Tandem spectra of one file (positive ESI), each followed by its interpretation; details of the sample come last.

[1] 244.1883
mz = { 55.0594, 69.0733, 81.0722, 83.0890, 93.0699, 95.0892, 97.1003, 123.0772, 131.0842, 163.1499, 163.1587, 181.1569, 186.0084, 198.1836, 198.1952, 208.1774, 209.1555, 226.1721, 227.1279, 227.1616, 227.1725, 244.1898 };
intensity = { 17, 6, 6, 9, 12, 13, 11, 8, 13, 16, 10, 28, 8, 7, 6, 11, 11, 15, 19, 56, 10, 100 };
Precursor loses CH2O2 to 198.1836. RT = 3.3 min

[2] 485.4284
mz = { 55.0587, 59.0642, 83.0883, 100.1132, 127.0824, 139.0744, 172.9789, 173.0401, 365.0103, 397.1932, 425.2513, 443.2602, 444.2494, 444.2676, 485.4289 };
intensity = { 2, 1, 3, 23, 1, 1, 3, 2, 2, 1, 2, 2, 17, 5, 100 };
Tentative composition C28H57N2O4+. This scan alone may not settle the call. RT = 3.3 min

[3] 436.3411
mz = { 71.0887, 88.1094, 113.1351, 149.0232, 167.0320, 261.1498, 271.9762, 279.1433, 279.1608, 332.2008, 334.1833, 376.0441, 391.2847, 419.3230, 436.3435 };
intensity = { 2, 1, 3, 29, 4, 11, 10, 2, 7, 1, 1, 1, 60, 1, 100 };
annotation = ["", "", "", "C8H5O3+", "", "", "", "", "C16H23O4+ (loss of C10H23N)", "", "", "", "C24H39O4+ (loss of C2H7N)", "", "precursor"]
[M+NH4]+ of C26H42O4; a weak lead is Diisononyl phthalate, CC(C)CCCCCCOC(=O)c1ccccc1C(=O)OCCCCCCC(C)C or something close to it. Likely class: Benzene and substituted derivatives. This scan alone may not settle the call. RT = 3.3 min.
Candidates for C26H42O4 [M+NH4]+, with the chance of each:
  Diisononyl phthalate, CC(C)CCCCCCOC(=O)c1ccccc1C(=O)OCCCCCCC(C)C (37%)
  Dinonyl phthalate, CCCCCCCCCOC(=O)c1ccccc1C(=O)OCCCCCCCCC (6%)
  Di(2,6-dimethyl-4-heptyl) phthalate, CC(C)CC(CC(C)C)OC(=O)c1ccccc1C(=O)OC(CC(C)C)CC(C)C (4%)
  Octyl decyl phthalate, CCCCCCCCCCOC(=O)c1ccccc1C(=O)OCCCCCCCC (4%)
  2-octadecoxycarbonylbenzoic acid, CCCCCCCCCCCCCCCCCCOC(=O)c1ccccc1C(=O)O (3%)
  not listed (46%)

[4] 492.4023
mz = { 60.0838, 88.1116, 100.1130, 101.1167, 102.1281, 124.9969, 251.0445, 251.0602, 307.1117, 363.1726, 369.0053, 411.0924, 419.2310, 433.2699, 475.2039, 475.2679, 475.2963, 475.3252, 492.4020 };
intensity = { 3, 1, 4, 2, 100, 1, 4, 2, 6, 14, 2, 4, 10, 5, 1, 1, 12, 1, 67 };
Small ions: 102.1281 C6H16N+. Ranked ion formulas (unconfirmed): C30H54NO4+, score 0.14. RT = 3.4 min

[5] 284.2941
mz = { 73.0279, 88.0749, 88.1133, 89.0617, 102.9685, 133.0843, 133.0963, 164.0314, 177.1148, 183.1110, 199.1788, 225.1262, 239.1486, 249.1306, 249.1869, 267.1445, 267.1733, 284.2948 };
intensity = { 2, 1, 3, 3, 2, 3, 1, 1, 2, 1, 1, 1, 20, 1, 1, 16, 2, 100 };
Tentative composition C18H38NO+. RT = 3.4 min

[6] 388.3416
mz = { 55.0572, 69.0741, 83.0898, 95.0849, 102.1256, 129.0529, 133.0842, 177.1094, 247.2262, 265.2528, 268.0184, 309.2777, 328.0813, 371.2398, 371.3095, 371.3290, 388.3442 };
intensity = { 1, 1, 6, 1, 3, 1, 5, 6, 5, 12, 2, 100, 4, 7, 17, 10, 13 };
annotation = ["", "", "", "", "", "", "", "", "C14H31O3+ (loss of C8H15NO)", "", "", "C20H37O2+ (loss of C2H9NO2)", "", "", "", "", "precursor"]
C22H46NO4+; most likely C22H42O4 as [M+NH4]+. No structure assigned. This scan alone may not settle the call. RT = 3.5 min.
Candidates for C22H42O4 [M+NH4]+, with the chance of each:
  2-(2-hydroxyethoxy)ethyl (Z)-octadec-9-enoate, CCCCCCCCC=CCCCCCCCC(=O)OCCOCCO (46%)
  not listed (54%)

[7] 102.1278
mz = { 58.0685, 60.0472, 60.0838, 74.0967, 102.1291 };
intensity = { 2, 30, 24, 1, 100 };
Tentative composition C6H16N+. RT = 3.5 min

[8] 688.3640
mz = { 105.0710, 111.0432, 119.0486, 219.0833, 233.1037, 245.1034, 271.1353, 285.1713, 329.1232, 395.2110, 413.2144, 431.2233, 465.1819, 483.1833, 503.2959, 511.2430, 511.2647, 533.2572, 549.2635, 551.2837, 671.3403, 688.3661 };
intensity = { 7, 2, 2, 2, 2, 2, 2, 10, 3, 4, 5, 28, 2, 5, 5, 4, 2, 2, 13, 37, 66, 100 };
Precursor loses NH3 to 671.3403. RT = 3.6 min

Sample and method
Study design: Study of how chronic exercise training and an acute exercise session affect metabolic risk factors and adipose tissue in overweight adults. Adipose tissue was sampled before and one hour after a 1 h exercise session. Pooled plasma, lipid standards and experiment pools serve as controls.
Method: QTOF positive mode
Run type: pooled QC
Project: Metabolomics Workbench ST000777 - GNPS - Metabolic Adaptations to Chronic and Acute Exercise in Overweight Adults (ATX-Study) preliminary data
